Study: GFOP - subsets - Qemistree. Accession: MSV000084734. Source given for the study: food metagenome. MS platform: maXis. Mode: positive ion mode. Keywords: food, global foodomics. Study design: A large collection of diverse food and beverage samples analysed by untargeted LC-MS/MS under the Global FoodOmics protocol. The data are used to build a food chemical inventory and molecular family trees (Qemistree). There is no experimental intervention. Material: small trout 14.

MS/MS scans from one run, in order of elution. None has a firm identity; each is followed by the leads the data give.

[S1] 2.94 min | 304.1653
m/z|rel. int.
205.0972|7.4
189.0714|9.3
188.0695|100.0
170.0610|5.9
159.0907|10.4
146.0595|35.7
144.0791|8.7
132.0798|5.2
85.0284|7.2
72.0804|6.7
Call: Tentatively Val-trp, CC(C)C(N)C(=O)NC(Cc1c[nH]c2ccccc12)C(=O)O or a related isomer (C16H21N3O3, [M+H]+). Class: Carboxylic acids and derivatives.
Ranked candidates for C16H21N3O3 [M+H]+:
- Val-trp, CC(C)C(N)C(=O)NC(Cc1c[nH]c2ccccc12)C(=O)O (62%)
- 2-(2-aminopentanoylamino)-3-(1H-indol-3-yl)propanoic acid, CCCC(N)C(=O)NC(Cc1c[nH]c2ccccc12)C(=O)O (7%)
- tryptophylvaline, CC(C)C(NC(=O)C(N)Cc1c[nH]c2ccccc12)C(=O)O (4%)
- not listed (27%)
Annotated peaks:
- 72.0804 = C4H10N+
- 85.0284 = C4H5O2+
- 132.0798 = C9H10N+ (C7H12N2O3 lost)
- 146.0595 = C9H8NO+ (C7H14N2O2 lost)
- 159.0907 = C10H11N2+ (C6H11NO3 lost)
- 170.0610 = C11H8NO+ (C5H14N2O2 lost)
- 188.0695 = C11H10NO2+ (C5H12N2O lost)
- 205.0972 = C11H13N2O2+ (C5H9NO lost)

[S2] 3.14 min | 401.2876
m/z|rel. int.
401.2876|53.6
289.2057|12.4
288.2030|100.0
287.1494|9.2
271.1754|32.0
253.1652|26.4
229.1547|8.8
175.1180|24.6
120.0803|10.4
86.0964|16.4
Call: Likely leucylisoleucylarginine, CCC(C)C(NC(=O)C(N)CC(C)C)C(=O)NC(CCCN=C(N)N)C(=O)O or a close isomer (C18H36N6O4, [M+H]+).
Annotated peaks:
- 86.0964 = C5H12N+
- 120.0803 = C8H10N+
- 175.1180 = C6H15N4O2+
- 229.1547 = C11H21N2O3+ (C7H16N4O lost)
- 253.1652 = C12H21N4O2+ (C6H16N2O2 lost)
- 271.1754 = C12H23N4O3+ (C6H14N2O lost)
- 288.2030 = C12H26N5O3+ (C6H11NO lost)
- 401.2876 = C18H37N6O4+ (precursor)

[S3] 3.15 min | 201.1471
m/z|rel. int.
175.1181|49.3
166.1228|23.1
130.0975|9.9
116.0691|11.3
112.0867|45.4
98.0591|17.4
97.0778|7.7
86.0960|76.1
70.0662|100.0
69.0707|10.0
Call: No annotation.

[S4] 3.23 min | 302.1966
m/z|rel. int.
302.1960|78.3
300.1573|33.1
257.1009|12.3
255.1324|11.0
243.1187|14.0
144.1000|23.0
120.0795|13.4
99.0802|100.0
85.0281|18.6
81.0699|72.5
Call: Best ion formula, uncertain: C15H28NO5+. This spectrum alone may not be enough to confirm it.
Annotated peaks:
- 81.0699 = C6H9+
- 85.0281 = C4H5O2+
- 99.0802 = C6H11O+
- 120.0795 = C8H10N+ (C7H18O5 lost)
- 302.1960 = C15H28NO5+ (precursor)

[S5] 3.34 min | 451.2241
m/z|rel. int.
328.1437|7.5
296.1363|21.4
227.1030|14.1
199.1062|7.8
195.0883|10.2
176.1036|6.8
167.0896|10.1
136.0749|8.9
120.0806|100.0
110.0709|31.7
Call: Low-mass fragments fit 120.0806 C8H10N+. Possible markers: 120.0806 (phenylalanine immonium).

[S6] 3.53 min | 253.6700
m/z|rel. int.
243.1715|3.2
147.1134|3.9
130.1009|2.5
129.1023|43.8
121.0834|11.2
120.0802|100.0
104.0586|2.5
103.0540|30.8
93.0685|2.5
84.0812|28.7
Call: Unknown.

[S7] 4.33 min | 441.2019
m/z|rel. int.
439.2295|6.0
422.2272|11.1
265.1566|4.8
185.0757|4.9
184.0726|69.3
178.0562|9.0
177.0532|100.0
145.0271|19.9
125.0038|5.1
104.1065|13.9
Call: Low-mass fragments fit 104.1065 C5H14NO+. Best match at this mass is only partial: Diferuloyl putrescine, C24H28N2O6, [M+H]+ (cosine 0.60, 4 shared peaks).

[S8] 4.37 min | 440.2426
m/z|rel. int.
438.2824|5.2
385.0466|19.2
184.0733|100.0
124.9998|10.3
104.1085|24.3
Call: Likely formula C19H38NO8P ([M+H]+, ion C19H39NO8P+). Class: Glycerophospholipids.
Ranked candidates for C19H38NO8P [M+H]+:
- CCCCCC(=O)OCC(COP(=O)([O-])OCC[N+](C)(C)C)OC(=O)CCCC (in silico) (7%)
- CCCCCCC(=O)OC(COC(=O)CCC)COP(=O)([O-])OCC[N+](C)(C)C (6%)
- CCCCCC(=O)OC(COC(=O)CCCC)COP(=O)([O-])OCC[N+](C)(C)C (in silico) (3%)
- not listed (84%)
Annotated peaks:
- 124.9998 = C2H6O4P+

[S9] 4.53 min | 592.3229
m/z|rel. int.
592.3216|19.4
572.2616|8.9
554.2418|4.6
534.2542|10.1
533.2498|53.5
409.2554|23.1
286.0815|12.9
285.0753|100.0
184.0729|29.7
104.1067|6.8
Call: Composition C26H52NNaO10P+; not identified further. This ion alone may not settle the call.

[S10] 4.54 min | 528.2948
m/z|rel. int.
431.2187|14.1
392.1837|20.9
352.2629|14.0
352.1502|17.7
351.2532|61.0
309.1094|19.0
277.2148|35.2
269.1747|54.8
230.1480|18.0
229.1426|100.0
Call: Best ion formula, uncertain: C23H47NO10P+.
Annotated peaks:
- 229.1426 = C12H21O4+
- 269.1747 = C15H25O4+
- 277.2148 = C18H29O2+
- 309.1094 = C12H22O7P+
- 351.2532 = C21H35O4+ (C2H12NO6P lost)
- 352.1502 = C14H27NO7P+ (C9H20O3 lost)
- 352.2629 = C17H39NO4P+ (C6H8O6 lost)
- 431.2187 = C21H36O7P+ (C2H11NO3 lost)

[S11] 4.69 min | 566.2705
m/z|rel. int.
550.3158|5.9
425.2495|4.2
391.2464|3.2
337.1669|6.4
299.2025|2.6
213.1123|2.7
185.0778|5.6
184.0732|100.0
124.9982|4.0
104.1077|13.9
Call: Best ion formula, uncertain: C25H45NO11P+.
Ranked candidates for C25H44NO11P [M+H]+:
- 2-(prostaglandin G2)-glycero-3-phosphoethanolamine, CCCCCC(C=CC1C2CC(OO2)C1CC=CCCCC(=O)OC(CO)COP(=O)(O)OCCN)OO (27%)
- not listed (73%)
Annotated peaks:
- 104.1077 = C5H14NO+
- 337.1669 = C18H25O6+
- 425.2495 = C23H37O7+ (C2H8NO4P lost)

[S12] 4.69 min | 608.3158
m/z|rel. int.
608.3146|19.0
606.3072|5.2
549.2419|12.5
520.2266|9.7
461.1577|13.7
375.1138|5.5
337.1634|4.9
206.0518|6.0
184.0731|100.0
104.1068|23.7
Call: Best ion formula, uncertain: C28H51NO11P+.
Ranked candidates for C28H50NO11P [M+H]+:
- 2-(prostaglandin G2)-glycero-3-phosphocholine, CCCCCC(C=CC1C2CC(OO2)C1CC=CCCCC(=O)OC(CO)COP(=O)([O-])OCC[N+](C)(C)C)OO (44%)
- not listed (56%)
Annotated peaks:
- 104.1068 = C5H14NO+
- 337.1634 = C18H25O6+
- 520.2266 = C23H39NO10P+ (C5H12O lost)
- 549.2419 = C25H42O11P+ (C3H9N lost)

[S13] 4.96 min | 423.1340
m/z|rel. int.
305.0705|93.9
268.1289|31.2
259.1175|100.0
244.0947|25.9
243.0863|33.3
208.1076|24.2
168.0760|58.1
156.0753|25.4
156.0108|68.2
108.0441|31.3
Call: Ranked ion formulas (unconfirmed): C18H23N4O6S+ 0.12.

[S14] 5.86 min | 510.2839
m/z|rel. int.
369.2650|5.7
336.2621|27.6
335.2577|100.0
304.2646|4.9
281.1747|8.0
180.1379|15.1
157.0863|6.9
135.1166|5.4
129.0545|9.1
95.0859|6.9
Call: Low-mass fragments fit 135.1166 C10H15+, 95.0859 C7H11+.

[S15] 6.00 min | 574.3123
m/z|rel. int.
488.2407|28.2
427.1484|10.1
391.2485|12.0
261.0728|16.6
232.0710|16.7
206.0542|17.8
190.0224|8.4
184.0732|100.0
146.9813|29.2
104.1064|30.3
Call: Best ion formula, uncertain: C26H50NNaO9P+. This ion alone may not settle the call.
Annotated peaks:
- 104.1064 = C5H14NO+
- 146.9813 = C2H5NaO4P+
- 190.0224 = C4H10NNaO4P+
- 206.0542 = C5H14NNaO4P+
